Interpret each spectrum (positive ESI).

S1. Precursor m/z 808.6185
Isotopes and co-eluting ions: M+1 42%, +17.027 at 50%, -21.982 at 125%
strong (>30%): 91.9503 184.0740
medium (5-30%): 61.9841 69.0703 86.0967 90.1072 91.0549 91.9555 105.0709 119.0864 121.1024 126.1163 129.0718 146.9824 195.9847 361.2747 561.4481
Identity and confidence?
Ion formula probably C45H88NNaO7P+. Another ion of the same compound would help confirm this. (p = 0.86). Elutes at 16.4 min. Energy setting: 27.5.
Assigned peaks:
- 69.0703 C5H9+
- 86.0967 C5H12N+
- 91.0549 C7H7+
- 105.0709 C8H9+
- 119.0864 C9H11+
- 121.1024 C9H13+
- 146.9824 C2H5NaO4P+

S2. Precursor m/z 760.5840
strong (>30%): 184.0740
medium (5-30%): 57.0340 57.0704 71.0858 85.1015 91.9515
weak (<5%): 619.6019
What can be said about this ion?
Likely formula C42H82NO8P ([M+H]+, ion C42H83NO8P+). Likely class: Glycerophospholipids. (p = 0.94) The spectrum may be mixed. Elutes at 16.7 min. Energy setting: 27.5.
Assigned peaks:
- 57.0340 C3H5O+
- 57.0704 C4H9+
- 71.0858 C5H11+
- 85.1015 C6H13+
- 184.0740 C5H15NO4P+
- 619.6019 C41H79O3+ (CH4NO5P lost)

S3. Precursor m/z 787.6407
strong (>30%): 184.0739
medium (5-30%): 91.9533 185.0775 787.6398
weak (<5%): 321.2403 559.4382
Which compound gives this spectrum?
Ion formula probably C45H89NO7P+. The spectrum may be mixed. Elutes at 16.6 min. Energy setting: 27.5.

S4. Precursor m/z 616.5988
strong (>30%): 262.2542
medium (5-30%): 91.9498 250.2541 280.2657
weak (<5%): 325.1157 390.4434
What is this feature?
A weak lead: Cer 41:2;O2, C41H79NO3, [M+H-H2O]+. (p = 0.56). Elutes at 16.4 min. Energy setting: 27.5.
Assigned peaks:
- 250.2541 C17H32N+
- 262.2542 C18H32N+
- 280.2657 C18H34NO+

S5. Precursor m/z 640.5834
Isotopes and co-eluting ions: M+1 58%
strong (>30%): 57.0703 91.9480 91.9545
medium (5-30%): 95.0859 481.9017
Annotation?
Reads as inorganic or metal-containing ion. (p = 0.65). Elutes at 16.4 min. Energy setting: 27.5.

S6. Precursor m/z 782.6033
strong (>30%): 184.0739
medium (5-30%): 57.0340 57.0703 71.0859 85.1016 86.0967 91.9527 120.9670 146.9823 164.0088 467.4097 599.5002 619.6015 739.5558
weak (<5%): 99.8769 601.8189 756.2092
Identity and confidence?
Ion formula probably C43H86NNaO7P+. Likely class: Glycerophospholipids. A better scan would help confirm this. (p = 0.74) The spectrum may be mixed. Elutes at 16.6 min. Energy setting: 27.5.
Assigned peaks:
- 57.0340 C3H5O+
- 57.0703 C4H9+
- 71.0859 C5H11+
- 85.1016 C6H13+
- 86.0967 C5H12N+
- 146.9823 C2H5NaO4P+
- 164.0088 C2H8NNaO4P+

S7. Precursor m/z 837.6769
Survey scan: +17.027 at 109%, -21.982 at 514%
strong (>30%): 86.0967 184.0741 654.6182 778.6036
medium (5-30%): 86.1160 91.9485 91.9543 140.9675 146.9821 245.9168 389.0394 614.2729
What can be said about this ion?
Likely the lipid SM 42:1;O2 (C47H95N2O6P, [M+Na]+). A better scan would help confirm this. (p = 0.73). Elutes at 16.4 min. Energy setting: 27.5.
Assigned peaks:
- 86.0967 C5H12N+
- 146.9821 C2H5NaO4P+

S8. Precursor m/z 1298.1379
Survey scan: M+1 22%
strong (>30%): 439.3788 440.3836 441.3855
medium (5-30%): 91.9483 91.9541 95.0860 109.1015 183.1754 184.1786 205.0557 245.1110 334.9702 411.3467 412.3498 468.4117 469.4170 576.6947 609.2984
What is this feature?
Ion formula probably C82H153O10+. Elutes at 16.4 min. Energy setting: 27.5.
Assigned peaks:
- 95.0860 C7H11+
- 109.1015 C8H13+
- 183.1754 C12H23O+
- 411.3467 C25H47O4+
- 439.3788 C27H51O4+

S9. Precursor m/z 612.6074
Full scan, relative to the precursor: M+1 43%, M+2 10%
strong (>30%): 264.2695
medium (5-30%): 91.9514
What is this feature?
Ion formula probably C42H78NO+. Another ion of the same compound would help confirm this. (p = 0.82). Elutes at 16.6 min. Energy setting: 27.5.
Assigned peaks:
- 264.2695 C18H34N+

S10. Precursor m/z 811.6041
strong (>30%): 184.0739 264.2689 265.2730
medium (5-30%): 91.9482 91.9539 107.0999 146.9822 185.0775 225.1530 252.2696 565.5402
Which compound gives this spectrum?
Likely the lipid PC 38:4 (C46H84NO8P, [M+H]+). What was isolated is the M+1 isotope of that ion. (p = 0.87) The spectrum may be mixed. Elutes at 16.5 min. Energy setting: 27.5.

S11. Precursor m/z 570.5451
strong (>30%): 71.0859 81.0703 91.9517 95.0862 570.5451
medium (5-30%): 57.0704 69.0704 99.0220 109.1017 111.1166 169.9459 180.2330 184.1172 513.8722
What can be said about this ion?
Fragments with one fitting formula: 111.1166 C8H15+, 109.1017 C8H13+, 95.0862 C7H11+, 81.0703 C6H9+, 71.0859 C5H11+, 69.0704 C5H9+, 57.0704 C4H9+. Elutes at 16.3 min. Energy setting: 27.5.

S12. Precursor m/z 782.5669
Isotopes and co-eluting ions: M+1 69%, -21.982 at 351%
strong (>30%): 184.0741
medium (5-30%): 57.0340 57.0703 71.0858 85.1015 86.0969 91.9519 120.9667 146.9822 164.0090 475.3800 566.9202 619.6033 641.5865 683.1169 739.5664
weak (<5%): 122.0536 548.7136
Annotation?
A weak lead: PC 36:4, C44H80NO8P, [M+H]+. (p = 0.57). Elutes at 16.5 min. Energy setting: 27.5.
Assigned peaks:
- 57.0340 C3H5O+
- 57.0703 C4H9+
- 71.0858 C5H11+
- 85.1015 C6H13+
- 86.0969 C5H12N+
- 184.0741 C5H15NO4P+
- 475.3800 C30H51O4+
- 619.6033 C41H79O3+ (C3H2NO5P lost)
- 641.5865 C43H77O3+ (CH4NO5P lost)
- 739.5664 C43H80O7P+ (HNCO lost)

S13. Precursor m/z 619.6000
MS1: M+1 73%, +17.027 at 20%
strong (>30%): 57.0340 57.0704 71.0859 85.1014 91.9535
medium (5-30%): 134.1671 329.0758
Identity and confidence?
Candidate ion formulas, none certain: C41H79O3+, score 0.54. Top candidate: [M+H]+ of C41H78O3. If C41H79O3+: fragment formulas: 85.1014 C6H13+, 71.0859 C5H11+, 57.0704 C4H9+, 57.0340 C3H5O+. Elutes at 16.5 min. Energy setting: 27.5.

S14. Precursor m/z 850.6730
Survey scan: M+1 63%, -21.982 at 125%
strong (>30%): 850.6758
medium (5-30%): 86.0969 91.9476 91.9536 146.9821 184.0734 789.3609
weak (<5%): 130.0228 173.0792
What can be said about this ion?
Ion formula probably C50H93NO7P+. A better scan would help confirm this. Elutes at 16.6 min. Energy setting: 27.5.

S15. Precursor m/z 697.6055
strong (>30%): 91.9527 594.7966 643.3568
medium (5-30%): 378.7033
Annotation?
Reads as inorganic or metal-containing ion. (p = 0.65). Elutes at 16.4 min. Energy setting: 27.5.

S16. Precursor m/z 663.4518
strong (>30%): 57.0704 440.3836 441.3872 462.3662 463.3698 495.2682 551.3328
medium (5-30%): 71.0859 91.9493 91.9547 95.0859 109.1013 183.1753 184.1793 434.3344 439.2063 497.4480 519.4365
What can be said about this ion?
Tentatively Tris(2,4-di-tert-butylphenyl)phosphate, CC(C)(C)c1ccc(OP(=O)(Oc2ccc(C(C)(C)C)cc2C(C)(C)C)Oc2ccc(C(C)(C)C)cc2C(C)(C)C)c(C(C)(C)C)c1 or a related isomer (C42H63O4P, [M+H]+). (p = 0.60) The spectrum may be mixed. Elutes at 16.5 min. Energy setting: 27.5.
Chance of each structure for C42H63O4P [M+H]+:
- Tris(2,4-di-tert-butylphenyl)phosphate, CC(C)(C)c1ccc(OP(=O)(Oc2ccc(C(C)(C)C)cc2C(C)(C)C)Oc2ccc(C(C)(C)C)cc2C(C)(C)C)c(C(C)(C)C)c1, p=0.45
- tris(2,6-ditert-butylphenyl) phosphate, CC(C)(C)c1cccc(C(C)(C)C)c1OP(=O)(Oc1c(C(C)(C)C)cccc1C(C)(C)C)Oc1c(C(C)(C)C)cccc1C(C)(C)C, p=0.07
- not listed, p=0.48
Assigned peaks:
- 57.0704 C4H9+
- 71.0859 C5H11+
- 95.0859 C7H11+
- 109.1013 C8H13+
- 183.1753 C12H23O+
- 439.2063 C26H32O4P+
- 495.2682 C30H40O4P+ (C12H24 lost)
- 551.3328 C34H48O4P+ (C8H16 lost)

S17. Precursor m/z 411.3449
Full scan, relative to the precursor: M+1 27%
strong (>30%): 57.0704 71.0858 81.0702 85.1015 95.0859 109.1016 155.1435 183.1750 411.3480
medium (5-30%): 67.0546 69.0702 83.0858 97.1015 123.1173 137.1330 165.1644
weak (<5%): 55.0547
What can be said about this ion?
Ion formula probably C25H47O4+. Elutes at 16.4 min. Energy setting: 27.5.
Assigned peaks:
- 55.0547 C4H7+
- 57.0704 C4H9+
- 67.0546 C5H7+
- 69.0702 C5H9+
- 71.0858 C5H11+
- 81.0702 C6H9+
- 83.0858 C6H11+
- 85.1015 C6H13+
- 95.0859 C7H11+
- 97.1015 C7H13+
- 109.1016 C8H13+
- 123.1173 C9H15+
- 137.1330 C10H17+
- 155.1435 C10H19O+
- 165.1644 C12H21+
- 183.1750 C12H23O+
- 411.3480 C25H47O4+ (precursor)

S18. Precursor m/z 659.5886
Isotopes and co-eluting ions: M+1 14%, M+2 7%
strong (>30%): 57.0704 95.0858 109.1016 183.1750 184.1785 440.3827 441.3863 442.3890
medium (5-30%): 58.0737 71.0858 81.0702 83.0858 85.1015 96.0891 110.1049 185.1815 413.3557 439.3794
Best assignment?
Fragments with one fitting formula: 109.1016 C8H13+, 95.0858 C7H11+, 85.1015 C6H13+, 83.0858 C6H11+, 81.0702 C6H9+, 71.0858 C5H11+, 57.0704 C4H9+. Elutes at 16.4 min. Energy setting: 27.5.

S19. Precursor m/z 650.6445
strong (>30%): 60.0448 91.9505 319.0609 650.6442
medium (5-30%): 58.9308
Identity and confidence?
Ion formula probably C42H84NO3+. Elutes at 16.4 min. Energy setting: 27.5.

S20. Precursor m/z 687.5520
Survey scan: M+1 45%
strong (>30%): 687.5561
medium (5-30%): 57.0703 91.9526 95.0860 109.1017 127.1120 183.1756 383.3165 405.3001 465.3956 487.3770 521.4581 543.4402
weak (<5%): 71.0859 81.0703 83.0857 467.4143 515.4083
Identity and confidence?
Ion formula probably C41H76NaO6+. Elutes at 16.6 min. Energy setting: 27.5.
Assigned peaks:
- 57.0703 C4H9+
- 71.0859 C5H11+
- 81.0703 C6H9+
- 83.0857 C6H11+
- 95.0860 C7H11+
- 109.1017 C8H13+
- 127.1120 C8H15O+
- 183.1756 C12H23O+
- 467.4143 C29H55O4+
- 487.3770 C29H52NaO4+
- 515.4083 C31H56NaO4+ (C10H20O2 lost)
- 543.4402 C33H60NaO4+ (C8H16O2 lost)
- 687.5561 C41H76NaO6+ (precursor)

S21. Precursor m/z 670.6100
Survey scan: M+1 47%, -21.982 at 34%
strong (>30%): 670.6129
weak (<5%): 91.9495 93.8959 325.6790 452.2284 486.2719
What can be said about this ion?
The ion is C42H81NNaO3+. Another ion of the same compound would help confirm this. Elutes at 16.6 min. Energy setting: 27.5.

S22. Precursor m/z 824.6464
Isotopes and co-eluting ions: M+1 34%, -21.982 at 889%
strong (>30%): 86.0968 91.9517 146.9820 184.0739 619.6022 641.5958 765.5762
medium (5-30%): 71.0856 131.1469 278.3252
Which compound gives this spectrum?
Likely the lipid PC O-38:1 (C46H92NO7P, [M+Na]+). Another ion of the same compound would help confirm this. (p = 0.77). Elutes at 16.6 min. Energy setting: 27.5.
Assigned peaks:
- 71.0856 C5H11+
- 86.0968 C5H12N+
- 146.9820 C2H5NaO4P+
- 765.5762 C43H83NaO7P+ (C3H9N lost)

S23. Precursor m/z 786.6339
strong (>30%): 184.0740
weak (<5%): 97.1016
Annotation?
Likely formula C45H88NO7P ([M+H]+, ion C45H89NO7P+). Likely class: Glycerophospholipids. (p = 0.88) The spectrum may be mixed. Elutes at 16.4 min. Energy setting: 27.5.
Assigned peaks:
- 97.1016 C7H13+
- 184.0740 C5H15NO4P+

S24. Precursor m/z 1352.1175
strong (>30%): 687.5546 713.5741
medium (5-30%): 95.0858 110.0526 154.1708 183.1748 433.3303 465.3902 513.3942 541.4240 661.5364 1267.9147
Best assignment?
The ion is C82H152NaO12+. Another ion of the same compound would help confirm this. Some main peaks are unassigned, so the spectrum may be mixed. Elutes at 16.6 min. Energy setting: 27.5.

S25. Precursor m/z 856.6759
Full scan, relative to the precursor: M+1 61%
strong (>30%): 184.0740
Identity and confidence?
Ion formula probably C49H95NO8P+. (p = 0.79). Elutes at 16.5 min. Energy setting: 27.5.
Assigned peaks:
- 184.0740 C5H15NO4P+

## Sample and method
Organism: Mus musculus
Instrument: Thermo Q Exactive Orbitrap
Study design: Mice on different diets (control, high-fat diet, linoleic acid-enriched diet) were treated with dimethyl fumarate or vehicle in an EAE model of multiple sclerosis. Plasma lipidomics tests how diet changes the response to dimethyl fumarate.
Run details: medium: linoleic acid-enriched diet; material: blood plasma; treatment: vehicle; diet: LA; sample source: Plasma
Title: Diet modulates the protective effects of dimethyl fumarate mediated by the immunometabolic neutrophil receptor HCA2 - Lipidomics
